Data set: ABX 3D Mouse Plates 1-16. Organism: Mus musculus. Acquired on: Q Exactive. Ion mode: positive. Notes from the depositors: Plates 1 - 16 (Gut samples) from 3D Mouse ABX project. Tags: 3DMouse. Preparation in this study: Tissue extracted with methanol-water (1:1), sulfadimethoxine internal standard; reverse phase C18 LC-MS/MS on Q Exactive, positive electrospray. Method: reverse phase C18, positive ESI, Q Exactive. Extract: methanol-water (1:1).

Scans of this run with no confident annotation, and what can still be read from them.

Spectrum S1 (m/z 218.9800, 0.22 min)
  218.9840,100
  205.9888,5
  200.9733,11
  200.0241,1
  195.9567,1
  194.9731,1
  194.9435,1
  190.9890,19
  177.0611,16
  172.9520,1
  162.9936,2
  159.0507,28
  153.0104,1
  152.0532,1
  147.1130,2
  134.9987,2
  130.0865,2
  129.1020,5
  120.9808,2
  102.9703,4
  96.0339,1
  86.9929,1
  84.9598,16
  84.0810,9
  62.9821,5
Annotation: Likely inorganic or metal-containing ion. This scan alone may not settle the call.

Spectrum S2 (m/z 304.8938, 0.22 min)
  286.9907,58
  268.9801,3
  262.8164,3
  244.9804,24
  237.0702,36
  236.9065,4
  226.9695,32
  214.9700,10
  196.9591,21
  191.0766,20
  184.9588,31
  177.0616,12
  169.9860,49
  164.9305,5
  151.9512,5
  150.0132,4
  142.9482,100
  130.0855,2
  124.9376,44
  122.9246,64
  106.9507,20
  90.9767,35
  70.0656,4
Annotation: Likely inorganic or metal-containing ion.

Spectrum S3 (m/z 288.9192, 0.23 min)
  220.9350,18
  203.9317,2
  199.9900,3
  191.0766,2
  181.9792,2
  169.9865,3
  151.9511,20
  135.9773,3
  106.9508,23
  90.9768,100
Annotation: Likely inorganic or metal-containing ion.

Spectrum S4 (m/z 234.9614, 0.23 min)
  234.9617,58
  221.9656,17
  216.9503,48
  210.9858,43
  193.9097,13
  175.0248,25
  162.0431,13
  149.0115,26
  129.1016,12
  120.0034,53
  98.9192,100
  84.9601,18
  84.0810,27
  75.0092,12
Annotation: Likely inorganic or metal-containing ion. This scan alone may not settle the call.

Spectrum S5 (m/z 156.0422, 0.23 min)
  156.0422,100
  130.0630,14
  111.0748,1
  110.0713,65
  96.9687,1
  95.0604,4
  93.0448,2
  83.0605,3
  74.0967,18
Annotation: Likely inorganic or metal-containing ion. This scan alone may not settle the call.

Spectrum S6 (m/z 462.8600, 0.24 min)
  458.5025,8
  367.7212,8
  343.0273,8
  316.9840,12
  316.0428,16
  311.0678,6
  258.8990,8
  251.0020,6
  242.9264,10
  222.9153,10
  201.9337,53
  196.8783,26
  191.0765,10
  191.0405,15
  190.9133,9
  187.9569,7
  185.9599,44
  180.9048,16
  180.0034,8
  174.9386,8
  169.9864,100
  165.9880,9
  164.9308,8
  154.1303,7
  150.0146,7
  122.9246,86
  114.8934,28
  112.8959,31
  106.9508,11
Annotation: Likely inorganic or metal-containing ion.

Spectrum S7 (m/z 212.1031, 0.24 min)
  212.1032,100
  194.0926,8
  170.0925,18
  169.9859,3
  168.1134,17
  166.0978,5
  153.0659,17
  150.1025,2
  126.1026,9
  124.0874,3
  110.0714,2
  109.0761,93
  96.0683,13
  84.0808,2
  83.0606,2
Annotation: Likely N-Acetyl-3-methylhistidine, CC(=O)NC(Cc1cncn1C)C(=O)O (C9H13N3O3, [M+H]+).
Peak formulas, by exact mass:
212.1032 C9H14N3O3+ (precursor)
194.0926 C9H12N3O2+ loss of H2O
170.0925 C7H12N3O2+ loss of C2H2O
168.1134 C8H14N3O+ loss of CO2
166.0978 C8H12N3O+ loss of CH2O2
153.0659 C7H9N2O2+ loss of C2H5NO
126.1026 C6H12N3+ loss of C3H2O3
109.0761 C6H9N2+
Chance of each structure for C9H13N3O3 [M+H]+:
N-Acetyl-3-methylhistidine, CC(=O)NC(Cc1cncn1C)C(=O)O, p=0.71
N-Acetyl-1-methyl-histidine, CC(=O)NC(Cc1cn(C)cn1)C(=O)O, p=0.07
not listed, p=0.22

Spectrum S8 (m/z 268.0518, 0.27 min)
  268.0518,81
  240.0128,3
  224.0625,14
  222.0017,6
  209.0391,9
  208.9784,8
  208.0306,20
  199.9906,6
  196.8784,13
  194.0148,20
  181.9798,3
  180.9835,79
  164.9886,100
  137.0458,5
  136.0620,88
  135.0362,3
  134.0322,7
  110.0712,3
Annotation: Likely Ergothioneine, C[N+](C)(C)C(Cc1cnc([S-])[nH]1)C(=O)O (C9H15N3O2S, [M+K]+). This ion alone may not settle the call.
Peak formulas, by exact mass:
268.0518 C9H15KN3O2S+ (precursor)
224.0625 C8H15KN3S+ loss of CO2
208.9784 C6H6KN2O2S+ loss of C3H9N
208.0306 C7H11KN3S+ loss of C2H4O2
194.0148 C6H9KN3S+ loss of C3H6O2
180.9835 C5H6KN2OS+ loss of C4H9NO
164.9886 C5H6KN2S+

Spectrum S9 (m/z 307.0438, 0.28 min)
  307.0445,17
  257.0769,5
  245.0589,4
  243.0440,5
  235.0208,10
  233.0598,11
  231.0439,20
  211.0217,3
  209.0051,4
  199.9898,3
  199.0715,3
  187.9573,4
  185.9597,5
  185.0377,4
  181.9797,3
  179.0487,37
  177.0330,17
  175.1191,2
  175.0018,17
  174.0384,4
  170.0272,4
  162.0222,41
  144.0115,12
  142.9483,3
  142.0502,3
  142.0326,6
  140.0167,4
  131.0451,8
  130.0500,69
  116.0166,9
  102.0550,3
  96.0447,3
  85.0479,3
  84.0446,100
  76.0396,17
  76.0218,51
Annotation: Mass differences fit C5H8O4 to 175.0018. Small ions: 130.0500 C5H8NO3+, 84.0446 C4H6NO+, 76.0396 C2H6NO2+. No confident formula. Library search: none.

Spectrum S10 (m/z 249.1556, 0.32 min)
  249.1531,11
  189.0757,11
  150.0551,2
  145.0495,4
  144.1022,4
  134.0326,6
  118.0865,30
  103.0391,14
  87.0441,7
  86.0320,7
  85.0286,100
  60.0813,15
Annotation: Candidate ion formulas, none certain: C9H21N4O4+, score 0.60. Under C9H21N4O4+: main product ions: 118.0865 C5H12NO2+, 103.0391 C4H7O3+, 87.0441 C4H7O2+, 85.0286 C4H5O2+, 60.0813 C3H10N+. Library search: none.

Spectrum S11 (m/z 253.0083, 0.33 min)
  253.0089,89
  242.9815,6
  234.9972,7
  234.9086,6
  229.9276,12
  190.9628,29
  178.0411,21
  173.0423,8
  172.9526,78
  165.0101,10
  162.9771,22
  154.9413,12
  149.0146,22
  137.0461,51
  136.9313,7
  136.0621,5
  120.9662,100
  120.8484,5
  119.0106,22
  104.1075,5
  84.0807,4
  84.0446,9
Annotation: Ion C5H11NaO8P+, likely [M+Na]+ of C5H11O8P; structure open. Much of the strong signal is not assigned to this ion.

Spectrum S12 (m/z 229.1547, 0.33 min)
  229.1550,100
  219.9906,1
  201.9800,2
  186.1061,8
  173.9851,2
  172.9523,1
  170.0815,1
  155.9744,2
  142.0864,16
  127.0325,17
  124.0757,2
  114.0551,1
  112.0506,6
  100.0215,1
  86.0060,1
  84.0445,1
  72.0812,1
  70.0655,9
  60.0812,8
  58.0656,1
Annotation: Ion formula C11H21N2O3+; adduct and structure open. This scan alone may not settle the call.
Peak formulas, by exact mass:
229.1550 C11H21N2O3+ (precursor)
170.0815 C8H12NO3+ loss of C3H9N
142.0864 C7H12NO2+ loss of C4H9NO
124.0757 C7H10NO+
84.0445 C4H6NO+
70.0655 C4H8N+
60.0812 C3H10N+
58.0656 C3H8N+
Chance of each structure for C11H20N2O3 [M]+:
Tmap, CC(C(=O)N1CCCC1C(=O)[O-])[N+](C)(C)C, p=0.25
not listed, p=0.75

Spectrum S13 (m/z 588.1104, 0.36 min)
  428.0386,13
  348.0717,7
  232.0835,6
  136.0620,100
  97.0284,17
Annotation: Likely CCOC1OC(COP(=O)(O)OP(=O)(O)OCC2OC(n3cnc4c(N)ncnc43)C(O)C2O)C(O)C1O or a close isomer (C17H27N5O14P2, [M+H]+).
Peak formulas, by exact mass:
232.0835 C10H10N5O2+
136.0620 C5H6N5+
97.0284 C5H5O2+
Chance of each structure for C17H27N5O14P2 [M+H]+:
CCOC1OC(COP(=O)(O)OP(=O)(O)OCC2OC(n3cnc4c(N)ncnc43)C(O)C2O)C(O)C1O, p=0.70
not listed, p=0.30

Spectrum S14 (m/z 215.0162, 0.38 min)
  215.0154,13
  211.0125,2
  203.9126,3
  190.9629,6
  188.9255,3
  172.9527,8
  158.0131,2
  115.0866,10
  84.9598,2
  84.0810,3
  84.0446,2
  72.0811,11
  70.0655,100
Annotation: No confident formula. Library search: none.

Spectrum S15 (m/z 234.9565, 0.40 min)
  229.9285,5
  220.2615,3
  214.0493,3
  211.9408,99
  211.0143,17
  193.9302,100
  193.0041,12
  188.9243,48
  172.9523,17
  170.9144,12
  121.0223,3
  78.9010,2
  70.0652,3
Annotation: Likely inorganic or metal-containing ion.

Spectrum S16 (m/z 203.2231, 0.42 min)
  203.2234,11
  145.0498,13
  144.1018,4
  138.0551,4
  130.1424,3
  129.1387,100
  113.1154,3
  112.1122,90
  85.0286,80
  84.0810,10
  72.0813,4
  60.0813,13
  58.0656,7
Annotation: Spermine, NCCCNCCCCNCCCN; C10H26N4, [M+H]+. No standard was run. Much of the strong signal is not assigned to this ion.
